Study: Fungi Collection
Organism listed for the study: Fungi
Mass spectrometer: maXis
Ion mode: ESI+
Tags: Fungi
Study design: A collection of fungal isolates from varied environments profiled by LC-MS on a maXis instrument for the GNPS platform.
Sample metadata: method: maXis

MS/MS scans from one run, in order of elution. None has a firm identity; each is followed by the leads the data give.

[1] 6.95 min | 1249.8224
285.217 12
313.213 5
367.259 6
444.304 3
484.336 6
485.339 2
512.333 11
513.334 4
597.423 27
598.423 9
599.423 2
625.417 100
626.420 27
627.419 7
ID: The ion is C64H113N8O16+. Another ion of the same compound would help confirm this. Some main peaks are unassigned, so the spectrum may be mixed.

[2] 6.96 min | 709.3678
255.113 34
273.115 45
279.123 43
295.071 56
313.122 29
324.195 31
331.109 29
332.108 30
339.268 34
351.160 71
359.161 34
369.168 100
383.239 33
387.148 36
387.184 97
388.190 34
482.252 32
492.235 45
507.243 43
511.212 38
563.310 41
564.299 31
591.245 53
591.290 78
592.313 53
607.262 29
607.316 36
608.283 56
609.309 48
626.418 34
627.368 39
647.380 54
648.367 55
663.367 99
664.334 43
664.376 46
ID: Neutral losses: CH2O2 to 663.367, C6H10O4 to 563.310. No formula scored well. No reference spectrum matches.

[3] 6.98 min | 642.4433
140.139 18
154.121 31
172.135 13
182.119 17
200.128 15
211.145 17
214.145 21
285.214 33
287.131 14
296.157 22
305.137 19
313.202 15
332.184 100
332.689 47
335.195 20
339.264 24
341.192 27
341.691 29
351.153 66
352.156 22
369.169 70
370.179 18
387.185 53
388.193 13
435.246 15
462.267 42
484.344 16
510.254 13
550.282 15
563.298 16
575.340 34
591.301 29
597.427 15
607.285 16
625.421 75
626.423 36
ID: Ion formula probably C32H60N5O8+. Another ion of the same compound would help confirm this. Estimated probability 0.83.
Peak formulas, by exact mass: 625.421 C32H57N4O8+ loss of NH3; 597.427 C31H57N4O7+ loss of CH3NO; 435.246 C18H35N4O8+; 388.193 C18H30NO8+; 387.185 C16H27N4O7+; 369.169 C17H25N2O7+; 287.131 C18H15N4+; 285.214 C15H29N2O3+; 214.145 C11H20NO3+; 211.145 C11H19N2O2+; 200.128 C10H18NO3+; 182.119 C10H16NO2+; 172.135 C9H18NO2+
